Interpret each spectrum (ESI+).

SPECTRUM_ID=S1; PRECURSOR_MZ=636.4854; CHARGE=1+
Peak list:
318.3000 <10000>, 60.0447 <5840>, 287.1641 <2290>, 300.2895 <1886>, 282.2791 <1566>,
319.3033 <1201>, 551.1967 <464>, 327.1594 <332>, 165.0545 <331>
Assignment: Ion C37H66NO7+, likely [M+H]+ of C37H65NO7; structure open. Confidence 0.71. Elutes at 5.9 min.
Peak assignments: 60.0447 = C2H6NO+; 282.2791 = C18H36NO+; 287.1641 = C18H23O3+; 300.2895 = C18H38NO2+; 318.3000 = C18H40NO3+

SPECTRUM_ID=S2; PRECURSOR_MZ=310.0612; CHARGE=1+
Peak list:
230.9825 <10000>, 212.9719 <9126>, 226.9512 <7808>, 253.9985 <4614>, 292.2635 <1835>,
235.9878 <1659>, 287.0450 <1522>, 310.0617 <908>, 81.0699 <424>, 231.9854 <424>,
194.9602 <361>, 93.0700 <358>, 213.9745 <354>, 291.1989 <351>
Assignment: Likely inorganic or metal-containing ion. Confidence 0.80. Elutes at 5.7 min.

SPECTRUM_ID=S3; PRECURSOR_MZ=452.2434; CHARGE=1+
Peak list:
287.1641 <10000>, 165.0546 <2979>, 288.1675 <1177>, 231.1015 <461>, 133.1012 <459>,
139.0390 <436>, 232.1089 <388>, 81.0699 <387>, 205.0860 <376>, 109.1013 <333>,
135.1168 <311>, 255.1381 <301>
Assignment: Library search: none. Ranked ion formulas (unconfirmed): C27H34NO5+ (87% of fragment height). Assuming C27H34NO5+: fragments: 287.1641 C18H23O3+, 231.1015 C14H15O3+, 165.0546 C9H9O3+, 139.0390 C7H7O3+, 133.1012 C10H13+. Elutes at 5.1 min.

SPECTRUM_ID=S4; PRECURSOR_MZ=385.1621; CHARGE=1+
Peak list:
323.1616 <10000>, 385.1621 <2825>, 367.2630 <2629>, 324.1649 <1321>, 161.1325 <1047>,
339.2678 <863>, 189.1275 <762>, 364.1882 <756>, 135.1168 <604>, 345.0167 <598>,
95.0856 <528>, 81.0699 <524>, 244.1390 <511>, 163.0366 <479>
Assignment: Ion C20H26NaO6+, likely [M+Na]+ of C20H26O6; structure open. Confidence 0.89. Elutes at 5.3 min.
Peak assignments: 81.0699 = C6H9+; 95.0856 = C7H11+; 135.1168 = C10H15+; 161.1325 = C12H17+; 163.0366 = C7H8NaO3+; 189.1275 = C13H17O+; 323.1616 = C19H24NaO3+ loss of CH2O3; 385.1621 = C20H26NaO6+ (precursor)

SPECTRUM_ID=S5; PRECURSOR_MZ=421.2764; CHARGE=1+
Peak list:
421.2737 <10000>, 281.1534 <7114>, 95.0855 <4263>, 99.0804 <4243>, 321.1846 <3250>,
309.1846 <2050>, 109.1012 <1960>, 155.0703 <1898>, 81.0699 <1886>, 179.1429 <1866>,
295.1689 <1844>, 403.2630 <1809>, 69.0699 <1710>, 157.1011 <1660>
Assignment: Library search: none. No confident formula. Small ions: 157.1011 C12H13+, 155.0703 C8H11O3+, 109.1012 C8H13+, 99.0804 C6H11O+, 95.0855 C7H11+, 81.0699 C6H9+, 69.0699 C5H9+. Elutes at 6.0 min.

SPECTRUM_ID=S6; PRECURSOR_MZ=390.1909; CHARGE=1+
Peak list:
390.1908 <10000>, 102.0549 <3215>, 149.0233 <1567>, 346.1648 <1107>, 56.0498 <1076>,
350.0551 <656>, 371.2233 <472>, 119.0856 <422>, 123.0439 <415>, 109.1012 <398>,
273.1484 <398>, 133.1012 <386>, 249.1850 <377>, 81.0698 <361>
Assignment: Ion C21H28NO6+, likely [M+H]+ of C21H27NO6; structure open. Confidence 0.75. Elutes at 5.3 min.
Peak assignments: 56.0498 = C3H6N+; 81.0698 = C6H9+; 102.0549 = C4H8NO2+; 109.1012 = C8H13+; 119.0856 = C9H11+; 123.0439 = C7H7O2+; 133.1012 = C10H13+; 149.0233 = C8H5O3+; 249.1850 = C16H25O2+; 273.1484 = C17H21O3+; 346.1648 = C19H24NO5+ loss of C2H4O; 390.1908 = C21H28NO6+ (precursor)

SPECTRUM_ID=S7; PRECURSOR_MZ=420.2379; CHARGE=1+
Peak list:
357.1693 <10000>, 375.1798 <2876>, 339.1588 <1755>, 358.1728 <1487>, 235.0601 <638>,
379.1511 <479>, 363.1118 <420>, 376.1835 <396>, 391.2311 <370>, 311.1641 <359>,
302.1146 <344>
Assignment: Ion C23H34NO6+, likely [M+NH4]+ of C23H30O6; structure open. Confidence 0.87. Elutes at 5.5 min.
Peak assignments: 235.0601 = C12H11O5+; 339.1588 = C21H23O4+ loss of C2H11NO2; 357.1693 = C21H25O5+ loss of C2H9NO; 375.1798 = C21H27O6+ loss of C2H7N

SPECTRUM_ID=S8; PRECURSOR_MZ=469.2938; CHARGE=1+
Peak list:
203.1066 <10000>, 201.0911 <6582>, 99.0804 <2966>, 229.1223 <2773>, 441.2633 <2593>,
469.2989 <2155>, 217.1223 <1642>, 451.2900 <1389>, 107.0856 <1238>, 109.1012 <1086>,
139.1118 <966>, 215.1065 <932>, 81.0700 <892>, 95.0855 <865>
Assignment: Best ion formula, uncertain: C29H41O5+. Confidence 0.59. Elutes at 5.9 min.
Peak assignments: 81.0700 = C6H9+; 95.0855 = C7H11+; 99.0804 = C6H11O+; 107.0856 = C8H11+; 109.1012 = C8H13+; 139.1118 = C9H15O+; 201.0911 = C13H13O2+; 203.1066 = C13H15O2+; 215.1065 = C14H15O2+; 217.1223 = C14H17O2+; 229.1223 = C15H17O2+; 441.2633 = C27H37O5+ loss of C2H4; 469.2989 = C29H41O5+ (precursor)

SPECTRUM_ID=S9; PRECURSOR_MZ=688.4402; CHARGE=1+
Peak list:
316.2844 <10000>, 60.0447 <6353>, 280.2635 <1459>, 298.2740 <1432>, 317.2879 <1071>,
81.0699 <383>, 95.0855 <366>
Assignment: Best ion formula, uncertain: C37H63NNaO9+. This ion alone may not settle the call. Confidence 0.78. Elutes at 5.7 min.
Peak assignments: 60.0447 = C2H6NO+; 280.2635 = C18H34NO+; 298.2740 = C18H36NO2+; 316.2844 = C18H38NO3+

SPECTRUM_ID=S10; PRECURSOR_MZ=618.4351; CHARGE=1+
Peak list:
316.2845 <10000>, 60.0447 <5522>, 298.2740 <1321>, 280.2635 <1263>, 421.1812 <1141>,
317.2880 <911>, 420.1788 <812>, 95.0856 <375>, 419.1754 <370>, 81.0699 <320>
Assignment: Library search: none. Ranked ion formulas (unconfirmed): C36H60NO7+ (76% of fragment height). Small ions: 60.0447 C2H6NO+. Elutes at 5.6 min.

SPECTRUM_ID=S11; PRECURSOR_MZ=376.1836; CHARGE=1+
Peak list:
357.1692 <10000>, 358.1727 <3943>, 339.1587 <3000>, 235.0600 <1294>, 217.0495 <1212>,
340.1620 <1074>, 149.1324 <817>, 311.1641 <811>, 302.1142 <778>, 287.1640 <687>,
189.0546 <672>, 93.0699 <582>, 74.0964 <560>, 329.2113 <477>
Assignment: Ion C21H27O6+, likely [M+H]+ of C21H26O6; structure open. The selected precursor is its M+1 isotope peak. Confidence 0.83. Elutes at 5.5 min.

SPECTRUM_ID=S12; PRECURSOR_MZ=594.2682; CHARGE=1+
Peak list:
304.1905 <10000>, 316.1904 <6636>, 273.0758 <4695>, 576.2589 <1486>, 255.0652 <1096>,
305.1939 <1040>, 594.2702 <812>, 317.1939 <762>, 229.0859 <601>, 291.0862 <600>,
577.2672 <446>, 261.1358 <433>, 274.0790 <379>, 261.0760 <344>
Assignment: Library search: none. No confident formula. Neutral losses: H2O to 576.2589. Elutes at 5.4 min.

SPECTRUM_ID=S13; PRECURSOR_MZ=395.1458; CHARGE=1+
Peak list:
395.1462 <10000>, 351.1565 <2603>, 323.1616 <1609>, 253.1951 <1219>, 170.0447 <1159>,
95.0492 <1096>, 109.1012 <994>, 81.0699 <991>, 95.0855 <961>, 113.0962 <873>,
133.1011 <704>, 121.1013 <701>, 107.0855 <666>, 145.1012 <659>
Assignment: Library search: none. No confident formula. Neutral losses: CO2 to 351.1565. Small ions: 145.1012 C11H13+, 133.1011 C10H13+, 113.0962 C7H13O+, 109.1012 C8H13+, 107.0855 C8H11+, 95.0855 C7H11+, 95.0492 C6H7O+, 81.0699 C6H9+. Elutes at 5.7 min.

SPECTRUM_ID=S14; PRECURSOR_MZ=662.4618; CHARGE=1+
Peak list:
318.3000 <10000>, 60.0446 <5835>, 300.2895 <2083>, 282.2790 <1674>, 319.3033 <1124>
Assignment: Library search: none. Ranked ion formulas (unconfirmed): C38H64NO8+ (85% of fragment height). If right, neutral C38H63NO8, [M+H]+. Assuming C38H64NO8+: assigned ions: 318.3000 C18H40NO3+, 300.2895 C18H38NO2+, 282.2790 C18H36NO+, 60.0446 C2H6NO+. Elutes at 5.9 min.

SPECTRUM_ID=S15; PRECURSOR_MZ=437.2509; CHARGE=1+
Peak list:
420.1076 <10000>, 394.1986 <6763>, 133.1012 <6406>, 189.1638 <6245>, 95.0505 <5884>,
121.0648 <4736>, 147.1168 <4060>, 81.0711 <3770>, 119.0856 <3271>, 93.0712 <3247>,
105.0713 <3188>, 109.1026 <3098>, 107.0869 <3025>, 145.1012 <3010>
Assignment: Best ion formula, uncertain: C22H38NaO7+. This ion alone may not settle the call. Confidence 0.55. Elutes at 5.3 min.
Peak assignments: 119.0856 = C9H11+; 121.0648 = C8H9O+; 133.1012 = C10H13+; 145.1012 = C11H13+; 147.1168 = C11H15+; 189.1638 = C14H21+

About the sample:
Organism or sample type: Alternaria
MS platform: Q Exactive
Method: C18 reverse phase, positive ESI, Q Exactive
Time: 3 weeks
Material: fungal culture extract
Extract: ethyl acetate
Data set: Chemical and Genetic Fungal Diversity
MassIVE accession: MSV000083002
